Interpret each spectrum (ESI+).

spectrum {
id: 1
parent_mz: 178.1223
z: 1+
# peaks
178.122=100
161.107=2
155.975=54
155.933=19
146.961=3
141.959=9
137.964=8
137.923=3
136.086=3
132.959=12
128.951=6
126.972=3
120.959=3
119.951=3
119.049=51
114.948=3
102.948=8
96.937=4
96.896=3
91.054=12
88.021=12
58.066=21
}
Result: The ion is C11H16NO+. It comes off at 7.3 min.

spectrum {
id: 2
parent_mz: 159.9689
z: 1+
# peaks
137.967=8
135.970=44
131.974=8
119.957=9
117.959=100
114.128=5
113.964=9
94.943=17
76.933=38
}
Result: Likely inorganic or metal-containing ion. It comes off at 7.4 min.

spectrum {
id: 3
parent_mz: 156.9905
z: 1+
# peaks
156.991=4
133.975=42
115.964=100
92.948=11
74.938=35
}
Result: Likely inorganic or metal-containing ion. It comes off at 7.4 min.

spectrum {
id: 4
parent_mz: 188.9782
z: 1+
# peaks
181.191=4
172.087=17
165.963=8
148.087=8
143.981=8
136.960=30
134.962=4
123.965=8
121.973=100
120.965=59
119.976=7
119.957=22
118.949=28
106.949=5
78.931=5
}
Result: Likely inorganic or metal-containing ion. It comes off at 7.4 min.

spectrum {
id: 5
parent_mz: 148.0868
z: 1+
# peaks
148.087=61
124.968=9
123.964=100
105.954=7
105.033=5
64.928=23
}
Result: Ion formula probably C8H10N3+. This ion alone may not settle the call. Some main peaks are unassigned, so the spectrum may be mixed. It comes off at 7.5 min.

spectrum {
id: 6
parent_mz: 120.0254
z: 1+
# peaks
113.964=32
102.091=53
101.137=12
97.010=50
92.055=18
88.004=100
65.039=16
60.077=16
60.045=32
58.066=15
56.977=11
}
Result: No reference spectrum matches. No formula scored well. It comes off at 7.6 min.

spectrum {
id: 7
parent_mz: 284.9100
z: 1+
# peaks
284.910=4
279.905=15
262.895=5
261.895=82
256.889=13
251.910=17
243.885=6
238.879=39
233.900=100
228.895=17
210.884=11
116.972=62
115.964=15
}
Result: Likely inorganic or metal-containing ion. It comes off at 7.6 min.

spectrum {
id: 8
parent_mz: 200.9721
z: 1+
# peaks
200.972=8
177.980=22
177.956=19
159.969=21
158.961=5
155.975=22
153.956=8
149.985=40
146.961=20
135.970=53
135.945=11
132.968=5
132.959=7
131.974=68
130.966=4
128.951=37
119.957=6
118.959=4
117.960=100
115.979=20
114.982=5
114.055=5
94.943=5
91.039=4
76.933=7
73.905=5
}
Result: Likely inorganic or metal-containing ion. It comes off at 7.6 min.

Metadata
Acquired on: Q Exactive
Run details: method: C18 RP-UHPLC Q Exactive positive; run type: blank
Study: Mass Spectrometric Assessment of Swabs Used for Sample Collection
